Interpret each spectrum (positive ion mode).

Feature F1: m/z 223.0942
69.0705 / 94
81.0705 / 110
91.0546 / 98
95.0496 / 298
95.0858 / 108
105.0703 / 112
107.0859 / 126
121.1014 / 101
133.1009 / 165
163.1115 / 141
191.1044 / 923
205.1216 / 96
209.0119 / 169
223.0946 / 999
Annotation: Best ion formula, uncertain: C10H16NaO4+. This spectrum alone may not be enough to confirm it. The spectrum may be mixed. Observed at 6.0 min. CE 40.

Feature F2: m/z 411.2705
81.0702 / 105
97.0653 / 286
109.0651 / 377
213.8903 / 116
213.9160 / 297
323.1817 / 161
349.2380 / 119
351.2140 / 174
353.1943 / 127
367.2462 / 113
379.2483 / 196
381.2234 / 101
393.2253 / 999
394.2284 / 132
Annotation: By mass alone: 109.0651 C7H9O+, 97.0653 C6H9O+, 81.0702 C6H9+. The spectrum may be mixed. Observed at 6.0 min. CE 40.

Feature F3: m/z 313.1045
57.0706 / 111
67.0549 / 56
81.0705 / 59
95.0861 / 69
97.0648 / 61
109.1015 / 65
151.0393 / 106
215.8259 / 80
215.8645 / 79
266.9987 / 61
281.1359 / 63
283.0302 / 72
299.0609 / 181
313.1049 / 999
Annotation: By mass alone: 109.1015 C8H13+, 95.0861 C7H11+, 81.0705 C6H9+, 67.0549 C5H7+, 57.0706 C4H9+. The spectrum may be mixed. Observed at 6.0 min. CE 40.

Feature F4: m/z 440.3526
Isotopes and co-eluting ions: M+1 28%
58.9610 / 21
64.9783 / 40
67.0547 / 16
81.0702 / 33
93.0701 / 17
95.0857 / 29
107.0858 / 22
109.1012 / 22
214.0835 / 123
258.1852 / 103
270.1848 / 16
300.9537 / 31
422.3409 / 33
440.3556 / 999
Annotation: Best ion formula, uncertain: C29H46NO2+. (p = 0.63). Observed at 6.0 min. CE 40.
Assigned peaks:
  440.3556 C29H46NO2+ precursor
  422.3409 C29H44NO+ (H2O lost)
  270.1848 C18H24NO+
  258.1852 C17H24NO+
  109.1012 C8H13+
  107.0858 C8H11+
  95.0857 C7H11+
  93.0701 C7H9+
  81.0702 C6H9+
  67.0547 C5H7+

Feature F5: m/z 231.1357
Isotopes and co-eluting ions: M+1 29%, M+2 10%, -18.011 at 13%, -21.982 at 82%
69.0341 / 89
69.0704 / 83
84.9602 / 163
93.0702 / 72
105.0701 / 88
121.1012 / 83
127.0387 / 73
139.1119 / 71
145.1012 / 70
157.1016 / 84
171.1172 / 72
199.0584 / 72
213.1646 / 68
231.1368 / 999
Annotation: By mass alone: 157.1016 C12H13+, 121.1012 C9H13+, 105.0701 C8H9+, 93.0702 C7H9+, 69.0704 C5H9+, 69.0341 C4H5O+. Observed at 6.0 min. CE 40.

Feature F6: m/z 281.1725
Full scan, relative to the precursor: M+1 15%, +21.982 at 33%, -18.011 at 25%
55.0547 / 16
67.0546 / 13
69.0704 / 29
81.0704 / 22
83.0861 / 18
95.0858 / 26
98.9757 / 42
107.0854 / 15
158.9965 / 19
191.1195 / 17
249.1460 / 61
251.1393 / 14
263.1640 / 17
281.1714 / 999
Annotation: Losses from the precursor: CH4O to 249.1460. By mass alone: 95.0858 C7H11+, 83.0861 C6H11+, 81.0704 C6H9+, 69.0704 C5H9+, 67.0546 C5H7+, 55.0547 C4H7+. Observed at 6.0 min. CE 40.

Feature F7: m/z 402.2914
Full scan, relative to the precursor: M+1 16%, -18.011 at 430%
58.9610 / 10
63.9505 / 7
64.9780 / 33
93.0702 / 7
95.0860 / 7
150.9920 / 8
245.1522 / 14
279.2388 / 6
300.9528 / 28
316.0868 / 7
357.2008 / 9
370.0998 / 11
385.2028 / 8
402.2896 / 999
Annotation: By mass alone: 95.0860 C7H11+, 93.0702 C7H9+. Observed at 6.0 min. CE 40.

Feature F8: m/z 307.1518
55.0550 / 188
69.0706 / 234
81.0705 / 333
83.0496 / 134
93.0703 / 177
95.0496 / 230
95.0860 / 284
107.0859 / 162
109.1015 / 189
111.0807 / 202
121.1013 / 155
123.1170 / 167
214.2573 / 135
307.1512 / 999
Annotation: Likely formula C15H24O5 ([M+Na]+, ion C15H24NaO5+). (p = 0.73) The spectrum may be mixed. Observed at 6.0 min. CE 40.
Assigned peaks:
  307.1512 C15H24NaO5+ precursor
  123.1170 C9H15+
  121.1013 C9H13+
  111.0807 C7H11O+
  109.1015 C8H13+
  107.0859 C8H11+
  95.0860 C7H11+
  95.0496 C6H7O+
  93.0703 C7H9+
  83.0496 C5H7O+
  81.0705 C6H9+
  69.0706 C5H9+
  55.0550 C4H7+
Candidates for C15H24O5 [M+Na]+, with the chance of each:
  Dihydroartemisinin, CC1CCC2C(C)C(O)OC3OC4(C)CCC1C32OO4, p=0.08
  CC1CCC2C(C)C(O)OC3OCC4(C)CC1C32OO4, p=0.03
  something else, p=0.89

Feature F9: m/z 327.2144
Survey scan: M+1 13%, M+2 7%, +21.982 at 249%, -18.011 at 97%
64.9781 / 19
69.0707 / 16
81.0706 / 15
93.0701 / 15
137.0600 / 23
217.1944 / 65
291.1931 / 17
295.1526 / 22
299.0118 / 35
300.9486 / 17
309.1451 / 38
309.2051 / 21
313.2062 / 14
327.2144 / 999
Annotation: Losses from the precursor: H2O to 309.2051, 2 H2O to 291.1931. By mass alone: 93.0701 C7H9+, 81.0706 C6H9+, 69.0707 C5H9+. Observed at 6.0 min. CE 40.

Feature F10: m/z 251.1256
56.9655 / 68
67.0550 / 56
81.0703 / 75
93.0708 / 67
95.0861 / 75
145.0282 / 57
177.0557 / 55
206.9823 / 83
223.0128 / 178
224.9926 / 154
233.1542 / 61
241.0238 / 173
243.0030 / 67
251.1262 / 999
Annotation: Likely formula C12H20O4 ([M+Na]+, ion C12H20NaO4+). The spectrum may be mixed. Observed at 6.0 min. CE 40.

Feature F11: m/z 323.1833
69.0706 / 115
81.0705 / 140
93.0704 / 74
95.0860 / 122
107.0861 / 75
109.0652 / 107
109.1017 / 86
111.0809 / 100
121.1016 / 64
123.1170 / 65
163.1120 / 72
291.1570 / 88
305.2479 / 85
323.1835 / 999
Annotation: Best ion formula, uncertain: C16H28NaO5+. This ion alone may not settle the call. (p = 0.71) The spectrum may be mixed. Observed at 6.1 min. CE 40.
Assigned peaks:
  323.1835 C16H28NaO5+ precursor
  291.1570 C15H24NaO4+ (CH4O lost)
  163.1120 C11H15O+
  123.1170 C9H15+
  121.1016 C9H13+
  111.0809 C7H11O+
  109.1017 C8H13+
  109.0652 C7H9O+
  107.0861 C8H11+
  95.0860 C7H11+
  93.0704 C7H9+
  81.0705 C6H9+
  69.0706 C5H9+

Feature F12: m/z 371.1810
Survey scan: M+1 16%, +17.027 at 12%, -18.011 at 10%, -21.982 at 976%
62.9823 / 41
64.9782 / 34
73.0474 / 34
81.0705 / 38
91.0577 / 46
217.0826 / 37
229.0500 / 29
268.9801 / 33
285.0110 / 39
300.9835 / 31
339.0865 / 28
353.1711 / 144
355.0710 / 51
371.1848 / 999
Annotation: Losses from the precursor: H2O to 353.1711. By mass alone: 81.0705 C6H9+. Observed at 6.1 min. CE 40.

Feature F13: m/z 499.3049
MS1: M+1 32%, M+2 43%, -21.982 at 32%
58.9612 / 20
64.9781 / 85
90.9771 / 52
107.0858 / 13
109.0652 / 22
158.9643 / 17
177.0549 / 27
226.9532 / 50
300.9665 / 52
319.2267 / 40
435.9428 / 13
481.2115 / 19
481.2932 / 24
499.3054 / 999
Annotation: By mass alone: 109.0652 C7H9O+, 107.0858 C8H11+. Observed at 6.1 min. CE 40.

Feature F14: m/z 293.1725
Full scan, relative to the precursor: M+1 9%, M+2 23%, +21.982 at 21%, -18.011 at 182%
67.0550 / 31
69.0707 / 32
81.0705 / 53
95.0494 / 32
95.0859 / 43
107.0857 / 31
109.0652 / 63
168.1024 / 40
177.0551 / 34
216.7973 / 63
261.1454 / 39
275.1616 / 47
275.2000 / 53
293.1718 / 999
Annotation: Likely formula C15H26O4 ([M+Na]+, ion C15H26NaO4+). (p = 0.84). Observed at 6.1 min. CE 40.
Assigned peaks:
  293.1718 C15H26NaO4+ precursor
  275.1616 C15H24NaO3+ (H2O lost)
  109.0652 C7H9O+
  107.0857 C8H11+
  95.0859 C7H11+
  95.0494 C6H7O+
  81.0705 C6H9+
  69.0707 C5H9+
  67.0550 C5H7+

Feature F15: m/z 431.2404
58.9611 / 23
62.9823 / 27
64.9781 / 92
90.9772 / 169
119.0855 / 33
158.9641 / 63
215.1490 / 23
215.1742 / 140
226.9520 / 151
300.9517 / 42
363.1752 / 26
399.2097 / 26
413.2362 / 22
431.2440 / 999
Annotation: By mass alone: 119.0855 C9H11+. The spectrum may be mixed. Observed at 6.1 min. CE 40.

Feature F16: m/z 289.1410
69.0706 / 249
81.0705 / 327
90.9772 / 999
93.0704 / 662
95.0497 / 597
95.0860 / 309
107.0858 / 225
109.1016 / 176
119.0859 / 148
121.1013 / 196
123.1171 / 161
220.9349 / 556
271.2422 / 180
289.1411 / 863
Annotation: Likely formula C15H22O4 ([M+Na]+, ion C15H22NaO4+). (p = 0.99) The spectrum may be mixed. Observed at 6.1 min. CE 40.
Assigned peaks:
  289.1411 C15H22NaO4+ precursor
  123.1171 C9H15+
  121.1013 C9H13+
  119.0859 C9H11+
  109.1016 C8H13+
  107.0858 C8H11+
  95.0860 C7H11+
  95.0497 C6H7O+
  93.0704 C7H9+
  81.0705 C6H9+
  69.0706 C5H9+

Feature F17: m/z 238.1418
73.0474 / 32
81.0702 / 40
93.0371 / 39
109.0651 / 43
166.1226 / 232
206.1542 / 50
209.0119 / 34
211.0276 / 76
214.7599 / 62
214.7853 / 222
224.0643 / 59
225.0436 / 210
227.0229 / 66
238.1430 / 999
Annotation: By mass alone: 81.0702 C6H9+. The spectrum may be mixed. Observed at 6.1 min. CE 40.

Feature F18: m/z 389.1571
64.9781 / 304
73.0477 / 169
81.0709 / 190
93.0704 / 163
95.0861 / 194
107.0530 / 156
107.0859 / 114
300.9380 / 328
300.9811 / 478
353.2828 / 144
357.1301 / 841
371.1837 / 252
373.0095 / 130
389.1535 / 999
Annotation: Best ion formula, uncertain: C19H26NaO7+. This scan alone may not settle the call. The spectrum may be mixed. Observed at 6.1 min. CE 40.

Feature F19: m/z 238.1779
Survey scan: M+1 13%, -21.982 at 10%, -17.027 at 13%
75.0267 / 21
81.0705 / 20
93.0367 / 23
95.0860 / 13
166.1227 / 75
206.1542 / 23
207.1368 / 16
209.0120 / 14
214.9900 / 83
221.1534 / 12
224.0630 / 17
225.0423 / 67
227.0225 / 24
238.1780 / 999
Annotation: Losses from the precursor: CH5N to 207.1368. Observed at 6.2 min. CE 40.

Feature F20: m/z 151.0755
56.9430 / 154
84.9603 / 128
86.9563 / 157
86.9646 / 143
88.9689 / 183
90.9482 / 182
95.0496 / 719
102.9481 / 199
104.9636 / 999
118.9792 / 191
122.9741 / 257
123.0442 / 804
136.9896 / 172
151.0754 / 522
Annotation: Likely formula C9H10O2 ([M+H]+, ion C9H11O2+). Much of the strong signal is not assigned to this ion. The spectrum may be mixed. Observed at 6.2 min. CE 40.

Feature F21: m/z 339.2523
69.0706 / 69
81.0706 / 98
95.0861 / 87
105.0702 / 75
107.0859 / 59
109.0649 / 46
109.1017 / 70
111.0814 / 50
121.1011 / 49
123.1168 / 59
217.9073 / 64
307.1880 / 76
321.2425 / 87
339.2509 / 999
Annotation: Tentative formulas, best first: C20H35O4+ (81% of fragment height). Top candidate: [M+H]+ of C20H34O4. If C20H35O4+: fragment formulas: 321.2425 C20H33O3+, 123.1168 C9H15+, 121.1011 C9H13+, 111.0814 C7H11O+, 109.1017 C8H13+, 109.0649 C7H9O+, 107.0859 C8H11+, 105.0702 C8H9+, 95.0861 C7H11+, 81.0706 C6H9+, 69.0706 C5H9+. Losses from the precursor: H2O to 321.2425. The spectrum may be mixed. Observed at 6.2 min. CE 40.

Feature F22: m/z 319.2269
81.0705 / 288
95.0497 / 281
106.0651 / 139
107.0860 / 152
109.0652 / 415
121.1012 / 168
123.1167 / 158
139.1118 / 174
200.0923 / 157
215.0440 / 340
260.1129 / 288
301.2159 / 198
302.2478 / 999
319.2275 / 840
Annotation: Ion formula C20H31O3+; adduct and structure open. (p = 1.00) The spectrum may be mixed. Observed at 6.2 min. CE 40.
Assigned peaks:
  319.2275 C20H31O3+ precursor
  301.2159 C20H29O2+ (H2O lost)
  139.1118 C9H15O+
  123.1167 C9H15+
  121.1012 C9H13+
  109.0652 C7H9O+
  107.0860 C8H11+
  95.0497 C6H7O+
  81.0705 C6H9+

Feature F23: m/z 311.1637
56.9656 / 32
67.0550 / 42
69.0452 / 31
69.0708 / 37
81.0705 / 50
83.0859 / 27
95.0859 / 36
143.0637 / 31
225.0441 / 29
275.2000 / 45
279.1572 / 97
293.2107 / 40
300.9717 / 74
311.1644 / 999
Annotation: Ion formula C20H23O3+; adduct and structure open. Possibly formed in the source. (p = 0.97) The spectrum may be mixed. Observed at 6.2 min. CE 40.
Assigned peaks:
  311.1644 C20H23O3+ precursor
  95.0859 C7H11+
  83.0859 C6H11+
  81.0705 C6H9+
  69.0708 C5H9+
  67.0550 C5H7+

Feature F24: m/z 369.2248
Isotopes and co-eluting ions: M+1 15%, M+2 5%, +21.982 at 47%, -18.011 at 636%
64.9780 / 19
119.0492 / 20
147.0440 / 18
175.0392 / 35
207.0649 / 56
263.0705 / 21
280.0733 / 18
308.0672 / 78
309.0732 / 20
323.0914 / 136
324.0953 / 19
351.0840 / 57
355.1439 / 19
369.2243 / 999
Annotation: Best ion formula, uncertain: C18H34NaO6+. This ion alone may not settle the call. Observed at 6.2 min. CE 40.

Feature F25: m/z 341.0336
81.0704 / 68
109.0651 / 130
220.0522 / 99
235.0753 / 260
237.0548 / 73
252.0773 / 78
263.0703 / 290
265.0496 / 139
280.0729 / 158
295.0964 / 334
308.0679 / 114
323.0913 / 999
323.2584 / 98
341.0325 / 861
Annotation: By mass alone: 109.0651 C7H9O+, 81.0704 C6H9+. The spectrum may be mixed. Observed at 6.2 min. CE 40.

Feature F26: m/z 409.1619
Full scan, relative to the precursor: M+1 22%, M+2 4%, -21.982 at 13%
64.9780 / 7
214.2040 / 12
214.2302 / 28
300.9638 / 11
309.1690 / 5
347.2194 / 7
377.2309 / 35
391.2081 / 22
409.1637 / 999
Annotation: Best ion formula, uncertain: C22H26NaO6+. This scan alone may not settle the call. Observed at 6.2 min. CE 40.

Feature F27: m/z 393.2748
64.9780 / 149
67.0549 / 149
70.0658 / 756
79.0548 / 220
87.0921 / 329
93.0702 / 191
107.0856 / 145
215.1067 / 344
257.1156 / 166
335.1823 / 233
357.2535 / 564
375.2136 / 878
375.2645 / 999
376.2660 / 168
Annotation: Likely formula C22H36N2O4 ([M+H]+, ion C22H37N2O4+). (p = 0.80) The spectrum may be mixed. Observed at 6.3 min. CE 40.
Assigned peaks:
  375.2645 C22H35N2O3+ (H2O lost)
  357.2535 C22H33N2O2+ (2 H2O lost)
  215.1067 C14H15O2+
  107.0856 C8H11+
  93.0702 C7H9+
  87.0921 C4H11N2+
  79.0548 C6H7+
  70.0658 C4H8N+
  67.0549 C5H7+

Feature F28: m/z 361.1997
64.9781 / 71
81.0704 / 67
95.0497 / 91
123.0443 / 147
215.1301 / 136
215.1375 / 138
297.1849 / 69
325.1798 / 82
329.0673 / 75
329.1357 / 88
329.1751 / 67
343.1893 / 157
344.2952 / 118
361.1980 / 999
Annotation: Best ion formula, uncertain: C19H30NaO5+. This ion alone may not settle the call. (p = 0.52) The spectrum may be mixed. Observed at 6.3 min. CE 40.
Assigned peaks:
  361.1980 C19H30NaO5+ precursor
  343.1893 C19H28NaO4+ (H2O lost)
  123.0443 C7H7O2+
  95.0497 C6H7O+
  81.0704 C6H9+

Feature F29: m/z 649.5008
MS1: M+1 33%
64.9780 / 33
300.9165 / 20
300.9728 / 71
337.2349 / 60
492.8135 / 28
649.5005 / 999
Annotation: Reads as inorganic or metal-containing ion. (p = 0.65). Observed at 6.3 min. CE 40.

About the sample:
Source: Triticum aestivum
MS platform: Thermo Q Exactive HF-X Orbitrap
Sample: strain: Zhengmai 7698; extract: 80% methanol; material: grain; method: positive polarity, C18; sample source: wheat grains; cultivar: ZM7698
Title: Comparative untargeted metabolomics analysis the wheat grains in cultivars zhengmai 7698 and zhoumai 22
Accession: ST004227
